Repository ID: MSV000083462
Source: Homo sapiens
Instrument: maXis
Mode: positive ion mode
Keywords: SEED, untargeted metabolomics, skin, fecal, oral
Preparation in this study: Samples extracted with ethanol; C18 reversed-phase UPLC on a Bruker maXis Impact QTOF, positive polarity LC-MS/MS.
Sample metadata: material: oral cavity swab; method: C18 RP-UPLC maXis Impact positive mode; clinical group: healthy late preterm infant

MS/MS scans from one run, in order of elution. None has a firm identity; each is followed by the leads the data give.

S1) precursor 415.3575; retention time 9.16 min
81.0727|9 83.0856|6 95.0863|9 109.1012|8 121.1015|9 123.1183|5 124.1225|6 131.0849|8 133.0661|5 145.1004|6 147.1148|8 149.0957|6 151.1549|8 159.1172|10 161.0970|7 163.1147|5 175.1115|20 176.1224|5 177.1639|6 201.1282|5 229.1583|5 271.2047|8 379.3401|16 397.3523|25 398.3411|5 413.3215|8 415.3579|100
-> The ion is C28H47O2+. (p = 0.94).
Structure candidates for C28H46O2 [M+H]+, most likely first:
  CC(C)=C(C)CCC(C)C1C(O)CC2C3CC=C4CC(O)CCC4(C)C3CCC21C (0.14)
  CCC(CCCC1CCC2C3C(=O)C=C4CC(O)CCC4(C)C3CCC12C)C(C)C (0.08)
  CC(C)C(C)C(O)CC(C)C1CCC2C3=CC=C4CC(O)CCC4(C)C3CCC21C (0.07)
  not listed (0.71)
Peak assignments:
  83.0856 = C6H11+
  95.0863 = C7H11+
  109.1012 = C8H13+
  121.1015 = C9H13+
  123.1183 = C9H15+
  131.0849 = C10H11+
  133.0661 = C9H9O+
  145.1004 = C11H13+
  149.0957 = C10H13O+
  159.1172 = C12H15+
  161.0970 = C11H13O+
  175.1115 = C12H15O+
  177.1639 = C13H21+
  201.1282 = C14H17O+
  229.1583 = C16H21O+
  271.2047 = C19H27O+
  379.3401 = C28H43+ (2 H2O lost)
  415.3579 = C28H47O2+ precursor

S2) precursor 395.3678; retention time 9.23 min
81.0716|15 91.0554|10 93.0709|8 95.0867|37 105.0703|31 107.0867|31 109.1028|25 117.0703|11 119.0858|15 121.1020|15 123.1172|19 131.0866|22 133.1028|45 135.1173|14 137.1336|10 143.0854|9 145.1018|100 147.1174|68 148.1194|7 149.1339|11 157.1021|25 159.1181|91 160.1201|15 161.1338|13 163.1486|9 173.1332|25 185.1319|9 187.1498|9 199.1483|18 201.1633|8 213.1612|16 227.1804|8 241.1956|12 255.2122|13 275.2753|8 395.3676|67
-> Best ion formula, uncertain: C29H47+. (p = 0.88).
Structure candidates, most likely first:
  Ikshusterol, CCC(CCC(C)C1CCC2C3C(O)C=C4CC(O)CCC4(C)C3CCC12C)C(C)C as [M+H-2H2O]+ (0.19)
  Stigmast-4-ene-3,6-diol, CCC(CCC(C)C1CCC2C3CC(O)C4=CC(O)CCC4(C)C3CCC12C)C(C)C as [M+H-2H2O]+ (0.04)
  CCC(CCC(C)C1CCC2C3C=CC4=CC=CCC4(C)C3CCC12C)C(C)C as [M+H]+ (0.04)
  not listed (0.73)
Peak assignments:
  81.0716 = C6H9+
  91.0554 = C7H7+
  93.0709 = C7H9+
  95.0867 = C7H11+
  105.0703 = C8H9+
  107.0867 = C8H11+
  109.1028 = C8H13+
  117.0703 = C9H9+
  119.0858 = C9H11+
  121.1020 = C9H13+
  123.1172 = C9H15+
  131.0866 = C10H11+
  133.1028 = C10H13+
  135.1173 = C10H15+
  137.1336 = C10H17+
  143.0854 = C11H11+
  145.1018 = C11H13+
  147.1174 = C11H15+
  149.1339 = C11H17+
  157.1021 = C12H13+
  159.1181 = C12H15+
  161.1338 = C12H17+
  163.1486 = C12H19+
  173.1332 = C13H17+
  185.1319 = C14H17+
  187.1498 = C14H19+
  199.1483 = C15H19+
  201.1633 = C15H21+
  227.1804 = C17H23+
  241.1956 = C18H25+
  255.2122 = C19H27+
  275.2753 = C20H35+
  395.3676 = C29H47+ precursor

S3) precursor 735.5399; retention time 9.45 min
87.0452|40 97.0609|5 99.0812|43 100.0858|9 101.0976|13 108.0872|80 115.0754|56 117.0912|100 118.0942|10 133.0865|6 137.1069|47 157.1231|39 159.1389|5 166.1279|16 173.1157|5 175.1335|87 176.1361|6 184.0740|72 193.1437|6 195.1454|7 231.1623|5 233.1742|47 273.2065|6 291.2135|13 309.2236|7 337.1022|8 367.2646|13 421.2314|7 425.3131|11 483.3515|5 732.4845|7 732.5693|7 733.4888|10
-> Best ion formula, uncertain: C42H76N2O6P+. A better scan would help confirm this. (p = 0.76).
Peak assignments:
  87.0452 = C4H7O2+
  99.0812 = C6H11O+
  101.0976 = C6H13O+
  115.0754 = C6H11O2+
  117.0912 = C6H13O2+
  137.1069 = C8H13N2+
  157.1231 = C9H17O2+
  159.1389 = C9H19O2+
  173.1157 = C9H17O3+
  175.1335 = C9H19O3+

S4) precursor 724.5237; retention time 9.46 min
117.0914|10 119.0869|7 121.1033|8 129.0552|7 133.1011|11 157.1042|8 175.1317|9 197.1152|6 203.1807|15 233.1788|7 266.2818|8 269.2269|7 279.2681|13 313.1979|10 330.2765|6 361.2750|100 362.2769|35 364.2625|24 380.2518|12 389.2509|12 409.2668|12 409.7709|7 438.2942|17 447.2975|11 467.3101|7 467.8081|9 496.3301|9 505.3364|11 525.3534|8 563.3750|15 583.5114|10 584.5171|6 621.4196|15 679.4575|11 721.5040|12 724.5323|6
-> Likely formula C41H74NO7P ([M+H]+, ion C41H75NO7P+). A better scan would help confirm this. (p = 0.88).
Peak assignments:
  117.0914 = C6H13O2+
  119.0869 = C9H11+
  129.0552 = C6H9O3+
  133.1011 = C10H13+
  175.1317 = C9H19O3+
  197.1152 = C11H17O3+
  203.1807 = C15H23+
  266.2818 = C18H36N+
  269.2269 = C20H29+
  279.2681 = C19H35O+
  361.2750 = C23H37O3+
  409.2668 = C20H42O6P+
  438.2942 = C21H45NO6P+
  467.3101 = C23H48O7P+
  583.5114 = C39H67O3+
  584.5171 = C35H71NO3P+
  724.5323 = C41H75NO7P+ precursor

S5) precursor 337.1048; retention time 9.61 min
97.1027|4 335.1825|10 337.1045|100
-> Best ion formula, uncertain: C18H18NaO5+. A better scan would help confirm this.

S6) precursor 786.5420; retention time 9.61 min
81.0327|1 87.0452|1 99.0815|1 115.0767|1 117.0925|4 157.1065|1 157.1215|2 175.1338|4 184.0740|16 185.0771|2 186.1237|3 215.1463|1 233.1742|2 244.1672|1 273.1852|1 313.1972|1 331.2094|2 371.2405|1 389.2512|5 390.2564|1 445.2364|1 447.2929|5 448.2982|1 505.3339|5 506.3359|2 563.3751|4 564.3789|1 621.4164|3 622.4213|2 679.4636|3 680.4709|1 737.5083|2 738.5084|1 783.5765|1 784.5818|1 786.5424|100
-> Best ion formula, uncertain: C44H78NNaO7P+. This ion alone may not settle the call. (p = 0.80).
Peak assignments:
  87.0452 = C4H7O2+
  99.0815 = C6H11O+
  115.0767 = C6H11O2+
  117.0925 = C6H13O2+
  157.1215 = C9H17O2+
  175.1338 = C9H19O3+
  186.1237 = C11H17NNa+
  233.1742 = C12H25O4+
  786.5424 = C44H78NNaO7P+ precursor

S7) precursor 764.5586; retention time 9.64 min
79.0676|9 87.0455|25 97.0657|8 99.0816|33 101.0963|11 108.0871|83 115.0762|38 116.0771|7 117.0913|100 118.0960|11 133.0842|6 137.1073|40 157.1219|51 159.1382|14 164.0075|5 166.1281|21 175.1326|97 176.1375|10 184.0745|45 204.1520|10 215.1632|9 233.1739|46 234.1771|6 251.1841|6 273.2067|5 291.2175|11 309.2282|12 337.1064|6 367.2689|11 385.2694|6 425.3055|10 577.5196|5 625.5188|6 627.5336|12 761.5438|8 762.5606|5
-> Tentatively the lipid PC O-36:6 (C44H78NO7P, [M+H]+). A better scan would help confirm this. (p = 0.62).
Peak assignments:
  87.0455 = C4H7O2+
  97.0657 = C6H9O+
  99.0816 = C6H11O+
  101.0963 = C6H13O+
  115.0762 = C6H11O2+
  117.0913 = C6H13O2+
  157.1219 = C9H17O2+
  159.1382 = C9H19O2+
  175.1326 = C9H19O3+
  215.1632 = C12H23O3+
  233.1739 = C12H25O4+
  273.2067 = C15H29O4+
  577.5196 = C37H69O4+

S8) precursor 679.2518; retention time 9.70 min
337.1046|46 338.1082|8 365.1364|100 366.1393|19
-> Tentative formulas, best first: C40H39O10+ 0.14. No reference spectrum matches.

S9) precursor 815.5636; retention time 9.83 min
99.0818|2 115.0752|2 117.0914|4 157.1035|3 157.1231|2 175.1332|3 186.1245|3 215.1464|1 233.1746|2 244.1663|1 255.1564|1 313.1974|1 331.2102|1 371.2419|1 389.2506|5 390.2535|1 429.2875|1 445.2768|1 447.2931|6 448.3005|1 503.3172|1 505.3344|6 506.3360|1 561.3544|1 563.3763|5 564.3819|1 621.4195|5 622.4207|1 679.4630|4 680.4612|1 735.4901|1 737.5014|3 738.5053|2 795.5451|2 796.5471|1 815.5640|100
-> Best ion formula, uncertain: C46H81NaO8P+. This ion alone may not settle the call. (p = 0.79).
Peak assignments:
  99.0818 = C6H11O+
  115.0752 = C6H11O2+
  117.0914 = C6H13O2+
  157.1231 = C9H17O2+
  175.1332 = C9H19O3+
  233.1746 = C12H25O4+
  503.3172 = C26H48O7P+
  815.5640 = C46H81NaO8P+ precursor

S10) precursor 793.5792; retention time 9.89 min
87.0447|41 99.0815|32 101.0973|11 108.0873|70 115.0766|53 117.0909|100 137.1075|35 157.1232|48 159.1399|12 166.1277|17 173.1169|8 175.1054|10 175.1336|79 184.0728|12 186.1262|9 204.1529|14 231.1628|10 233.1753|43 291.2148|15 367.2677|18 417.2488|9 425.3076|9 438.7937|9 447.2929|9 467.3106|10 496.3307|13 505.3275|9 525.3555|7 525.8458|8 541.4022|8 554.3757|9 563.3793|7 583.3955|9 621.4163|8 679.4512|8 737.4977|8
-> Low-mass fragments fit 159.1399 C9H19O2+, 87.0447 C4H7O2+. No confident formula. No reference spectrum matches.

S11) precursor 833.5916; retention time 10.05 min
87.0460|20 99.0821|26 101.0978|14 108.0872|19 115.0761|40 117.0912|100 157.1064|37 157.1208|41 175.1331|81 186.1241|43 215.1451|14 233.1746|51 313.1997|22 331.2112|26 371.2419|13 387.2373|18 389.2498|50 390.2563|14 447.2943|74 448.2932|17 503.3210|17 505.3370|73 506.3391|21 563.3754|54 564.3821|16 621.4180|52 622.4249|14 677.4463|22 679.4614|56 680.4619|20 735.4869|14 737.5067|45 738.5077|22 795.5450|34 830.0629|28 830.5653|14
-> Low-mass fragments fit 101.0978 C6H13O+, 99.0821 C6H11O+, 87.0460 C4H7O2+. No confident formula. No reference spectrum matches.

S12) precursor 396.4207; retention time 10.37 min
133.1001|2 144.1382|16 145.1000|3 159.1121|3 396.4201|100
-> Best ion formula, uncertain: C26H54NO+. (p = 0.65).
Structure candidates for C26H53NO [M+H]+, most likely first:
  N-octadecyloctanamide, CCCCCCCCCCCCCCCCCCNC(=O)CCCCCCC (0.24)
  CCCCCCCCCCCCCCCCCCNC(=O)C(CCC)CCC (in silico) (0.07)
  2-ethyl-N-octadecylhexanamide, CCCCCCCCCCCCCCCCCCNC(=O)C(CC)CCCC (0.03)
  not listed (0.66)
Peak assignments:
  144.1382 = C8H18NO+
  396.4201 = C26H54NO+ precursor

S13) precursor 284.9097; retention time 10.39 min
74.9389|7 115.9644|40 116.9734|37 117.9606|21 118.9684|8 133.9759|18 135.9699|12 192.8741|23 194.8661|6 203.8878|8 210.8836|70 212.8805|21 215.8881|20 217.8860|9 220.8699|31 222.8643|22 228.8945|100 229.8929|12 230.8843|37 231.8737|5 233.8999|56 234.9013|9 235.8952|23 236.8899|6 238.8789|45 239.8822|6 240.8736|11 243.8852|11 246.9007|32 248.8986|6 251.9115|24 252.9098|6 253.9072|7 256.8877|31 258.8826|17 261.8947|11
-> Reads as inorganic or metal-containing ion. (p = 0.80)

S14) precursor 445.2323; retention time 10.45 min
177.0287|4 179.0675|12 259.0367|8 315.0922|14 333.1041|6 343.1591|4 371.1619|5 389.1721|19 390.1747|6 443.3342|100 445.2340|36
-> Best ion formula, uncertain: C20H39NaO7P+. Some main peaks are unassigned, so the spectrum may be mixed.

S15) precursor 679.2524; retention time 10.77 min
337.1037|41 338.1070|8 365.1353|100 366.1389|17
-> Tentative formulas, best first: C40H39O10+ 0.19. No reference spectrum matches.

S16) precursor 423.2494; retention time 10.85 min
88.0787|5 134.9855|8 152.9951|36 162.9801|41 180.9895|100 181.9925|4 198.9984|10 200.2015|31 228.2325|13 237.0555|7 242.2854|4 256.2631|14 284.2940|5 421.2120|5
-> [M+H]+ of C20H39O7P; best candidate, uncertain: dibutyl 2-dibutoxyphosphorylbutanedioate, CCCCOC(=O)CC(C(=O)OCCCC)P(=O)(OCCCC)OCCCC. (p = 0.61).
Structure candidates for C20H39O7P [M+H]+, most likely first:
  dibutyl 2-dibutoxyphosphorylbutanedioate, CCCCOC(=O)CC(C(=O)OCCCC)P(=O)(OCCCC)OCCCC (0.61)
  not listed (0.39)
Peak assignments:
  134.9855 = C3H4O4P+
  152.9951 = C3H6O5P+
  162.9801 = C4H4O5P+
  180.9895 = C4H6O6P+
  198.9984 = C4H8O7P+
